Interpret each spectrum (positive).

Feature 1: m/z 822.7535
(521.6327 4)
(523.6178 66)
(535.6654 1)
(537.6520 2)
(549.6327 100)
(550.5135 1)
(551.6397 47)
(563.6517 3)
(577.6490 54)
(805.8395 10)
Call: Composition C51H100NO6+; not identified further. This scan alone may not settle the call. Retention time: 70.5 min.

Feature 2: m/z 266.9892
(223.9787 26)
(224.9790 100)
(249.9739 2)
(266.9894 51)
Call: Reads as inorganic or metal-containing ion. Estimated probability 0.80. Retention time: 69.2 min.

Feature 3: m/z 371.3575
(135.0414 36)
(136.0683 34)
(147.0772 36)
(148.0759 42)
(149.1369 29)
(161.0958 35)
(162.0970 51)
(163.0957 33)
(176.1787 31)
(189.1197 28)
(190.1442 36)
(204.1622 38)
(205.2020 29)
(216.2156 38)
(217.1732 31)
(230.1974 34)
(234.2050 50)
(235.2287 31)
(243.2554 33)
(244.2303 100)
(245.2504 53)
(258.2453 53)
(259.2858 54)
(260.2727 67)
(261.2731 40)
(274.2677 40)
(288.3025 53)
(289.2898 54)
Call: Ion formula probably C27H45+. The selected precursor is its M+2 isotope peak. Retention time: 72.3 min.

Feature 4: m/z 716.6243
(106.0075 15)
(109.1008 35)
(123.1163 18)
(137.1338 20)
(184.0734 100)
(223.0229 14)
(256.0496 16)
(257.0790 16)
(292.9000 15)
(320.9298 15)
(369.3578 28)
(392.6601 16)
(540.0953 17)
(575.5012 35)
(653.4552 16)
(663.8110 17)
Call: By mass alone: 123.1163 C9H15+, 109.1008 C8H13+. Retention time: 71.8 min.

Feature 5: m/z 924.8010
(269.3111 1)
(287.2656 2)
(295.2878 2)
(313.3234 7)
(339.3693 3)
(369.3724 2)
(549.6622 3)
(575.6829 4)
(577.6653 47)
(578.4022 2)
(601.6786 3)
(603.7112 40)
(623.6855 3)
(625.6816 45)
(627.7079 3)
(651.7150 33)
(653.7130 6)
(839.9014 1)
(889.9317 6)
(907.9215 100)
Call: Ion formula probably C59H106NO6+. Retention time: 70.6 min.

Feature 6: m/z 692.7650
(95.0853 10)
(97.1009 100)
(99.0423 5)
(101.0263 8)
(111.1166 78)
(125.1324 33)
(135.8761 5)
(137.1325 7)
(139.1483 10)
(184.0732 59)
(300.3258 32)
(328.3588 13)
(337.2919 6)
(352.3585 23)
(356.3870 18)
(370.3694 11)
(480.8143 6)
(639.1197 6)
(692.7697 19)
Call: By mass alone: 139.1483 C10H19+, 137.1325 C10H17+, 125.1324 C9H17+, 111.1166 C8H15+, 97.1009 C7H13+, 95.0853 C7H11+. Retention time: 71.2 min.

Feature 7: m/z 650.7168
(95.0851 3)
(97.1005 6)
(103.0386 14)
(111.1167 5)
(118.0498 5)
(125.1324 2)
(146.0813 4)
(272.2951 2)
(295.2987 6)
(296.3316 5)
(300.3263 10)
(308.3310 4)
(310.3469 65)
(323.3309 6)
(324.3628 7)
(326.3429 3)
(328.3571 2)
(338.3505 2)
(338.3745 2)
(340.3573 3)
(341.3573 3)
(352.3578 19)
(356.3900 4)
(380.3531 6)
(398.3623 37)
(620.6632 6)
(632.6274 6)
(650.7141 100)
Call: Reads as inorganic or metal-containing ion. This scan alone may not settle the call. Estimated probability 0.68. Retention time: 70.2 min.

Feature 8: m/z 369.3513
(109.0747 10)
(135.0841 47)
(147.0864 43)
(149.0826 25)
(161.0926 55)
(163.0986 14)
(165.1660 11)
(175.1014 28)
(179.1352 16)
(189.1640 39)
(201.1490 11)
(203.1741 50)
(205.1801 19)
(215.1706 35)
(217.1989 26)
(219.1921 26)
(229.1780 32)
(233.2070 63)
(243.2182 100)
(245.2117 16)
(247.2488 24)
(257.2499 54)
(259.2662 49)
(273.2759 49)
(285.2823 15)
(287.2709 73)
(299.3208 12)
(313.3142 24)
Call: Composition C27H45+; not identified further. This scan alone may not settle the call. Some main peaks are unassigned, so the spectrum may be mixed. Retention time: 72.3 min.

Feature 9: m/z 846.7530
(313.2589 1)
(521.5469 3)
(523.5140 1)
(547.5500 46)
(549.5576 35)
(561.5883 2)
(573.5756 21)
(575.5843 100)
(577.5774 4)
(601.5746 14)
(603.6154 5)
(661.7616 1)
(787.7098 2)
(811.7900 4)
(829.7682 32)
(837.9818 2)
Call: Composition C53H100NO6+; not identified further. This scan alone may not settle the call. Retention time: 69.9 min.

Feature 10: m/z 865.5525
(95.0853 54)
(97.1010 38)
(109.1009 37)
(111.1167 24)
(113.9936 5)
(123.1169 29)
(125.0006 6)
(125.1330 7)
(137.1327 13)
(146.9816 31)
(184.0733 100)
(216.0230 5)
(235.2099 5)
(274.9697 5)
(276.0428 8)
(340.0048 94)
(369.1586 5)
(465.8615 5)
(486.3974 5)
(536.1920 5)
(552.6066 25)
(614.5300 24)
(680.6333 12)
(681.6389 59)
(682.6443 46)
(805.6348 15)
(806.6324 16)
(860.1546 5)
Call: By mass alone: 137.1327 C10H17+, 125.1330 C9H17+, 123.1169 C9H15+, 111.1167 C8H15+, 109.1009 C8H13+, 97.1010 C7H13+, 95.0853 C7H11+. Retention time: 69.7 min.

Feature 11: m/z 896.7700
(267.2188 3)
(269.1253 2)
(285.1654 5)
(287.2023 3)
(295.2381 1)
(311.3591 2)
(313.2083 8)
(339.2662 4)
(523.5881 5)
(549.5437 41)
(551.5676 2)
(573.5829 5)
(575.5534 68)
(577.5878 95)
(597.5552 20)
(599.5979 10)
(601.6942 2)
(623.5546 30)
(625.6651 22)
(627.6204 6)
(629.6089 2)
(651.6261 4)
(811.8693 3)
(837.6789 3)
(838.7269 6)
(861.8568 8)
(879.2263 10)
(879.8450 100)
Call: Ion formula probably C57H102NO6+. Retention time: 70.0 min.

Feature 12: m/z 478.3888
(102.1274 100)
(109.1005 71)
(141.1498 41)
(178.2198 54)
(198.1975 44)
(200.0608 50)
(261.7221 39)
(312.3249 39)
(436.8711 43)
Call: Ion formula probably C29H52NO4+. Estimated probability 0.84. Retention time: 69.4 min.
Peaks:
312.3249 C20H42NO+
109.1005 C8H13+
102.1274 C6H16N+

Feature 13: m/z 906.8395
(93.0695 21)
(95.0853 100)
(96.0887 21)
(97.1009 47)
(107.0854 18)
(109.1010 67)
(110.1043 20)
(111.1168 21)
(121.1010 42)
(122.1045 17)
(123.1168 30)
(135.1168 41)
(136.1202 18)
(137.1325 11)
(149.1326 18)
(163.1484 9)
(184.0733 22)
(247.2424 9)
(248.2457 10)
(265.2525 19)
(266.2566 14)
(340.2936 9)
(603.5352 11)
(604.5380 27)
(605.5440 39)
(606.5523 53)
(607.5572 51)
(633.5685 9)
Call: Ion formula probably C57H110NO6+. Retention time: 72.2 min.

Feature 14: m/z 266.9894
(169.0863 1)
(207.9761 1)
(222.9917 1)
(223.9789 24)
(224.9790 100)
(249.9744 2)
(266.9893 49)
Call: Reads as inorganic or metal-containing ion. Estimated probability 0.80. Retention time: 70.5 min.

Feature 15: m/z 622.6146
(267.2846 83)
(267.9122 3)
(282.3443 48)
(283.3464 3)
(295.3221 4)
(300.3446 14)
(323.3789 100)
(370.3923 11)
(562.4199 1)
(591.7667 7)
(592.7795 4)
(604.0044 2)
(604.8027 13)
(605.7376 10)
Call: Ion formula probably C40H80NO3+. This scan alone may not settle the call. Some main peaks are unassigned, so the spectrum may be mixed. Retention time: 69.1 min.

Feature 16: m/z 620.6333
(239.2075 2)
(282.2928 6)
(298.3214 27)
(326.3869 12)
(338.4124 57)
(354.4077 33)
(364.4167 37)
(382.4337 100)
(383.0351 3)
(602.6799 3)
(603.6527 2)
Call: Composition C41H82NO2+; not identified further. This scan alone may not settle the call. Some main peaks are unassigned, so the spectrum may be mixed. Retention time: 70.9 min.

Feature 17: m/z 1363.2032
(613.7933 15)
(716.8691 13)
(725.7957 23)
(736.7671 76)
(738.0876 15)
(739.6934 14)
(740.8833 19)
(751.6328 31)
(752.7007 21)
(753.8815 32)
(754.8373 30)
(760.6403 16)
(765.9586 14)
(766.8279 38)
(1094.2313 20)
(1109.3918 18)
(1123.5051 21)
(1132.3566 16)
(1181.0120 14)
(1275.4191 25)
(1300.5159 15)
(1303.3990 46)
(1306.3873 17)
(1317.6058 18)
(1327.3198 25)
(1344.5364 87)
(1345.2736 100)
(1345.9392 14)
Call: Ion formula probably C94H156NO4+. This ion alone may not settle the call. Some main peaks are unassigned, so the spectrum may be mixed. Retention time: 72.3 min.

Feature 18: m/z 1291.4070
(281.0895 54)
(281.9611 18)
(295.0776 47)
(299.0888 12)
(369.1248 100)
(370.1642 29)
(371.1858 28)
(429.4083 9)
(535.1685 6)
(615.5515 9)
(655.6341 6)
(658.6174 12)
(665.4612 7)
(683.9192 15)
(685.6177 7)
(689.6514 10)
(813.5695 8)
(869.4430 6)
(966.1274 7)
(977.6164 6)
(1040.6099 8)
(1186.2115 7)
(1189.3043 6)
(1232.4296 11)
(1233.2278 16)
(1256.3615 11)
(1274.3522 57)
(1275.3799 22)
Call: Reads as siloxane background ion. This scan alone may not settle the call. Estimated probability 0.93. Retention time: 70.4 min.

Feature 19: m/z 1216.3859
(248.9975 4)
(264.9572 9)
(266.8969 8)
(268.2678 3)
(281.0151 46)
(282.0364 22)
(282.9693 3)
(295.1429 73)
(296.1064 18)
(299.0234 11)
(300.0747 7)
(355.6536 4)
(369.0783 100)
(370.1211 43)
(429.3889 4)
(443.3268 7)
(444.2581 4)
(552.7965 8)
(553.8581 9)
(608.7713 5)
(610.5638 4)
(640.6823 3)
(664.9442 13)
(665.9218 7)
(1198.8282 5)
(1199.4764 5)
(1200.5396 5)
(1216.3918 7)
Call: Reads as siloxane background ion. This scan alone may not settle the call. Estimated probability 0.93. Retention time: 69.9 min.

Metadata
Organism: Homo sapiens
MS platform: LTQ Orbitrap Velos
This injection: time: 24 h; treatment: icMERS-CoV infection; material: primary lung fibroblasts; method: lipidomics LC-MS/MS, positive mode, HSS T3, LTQ Orbitrap Velos
Study: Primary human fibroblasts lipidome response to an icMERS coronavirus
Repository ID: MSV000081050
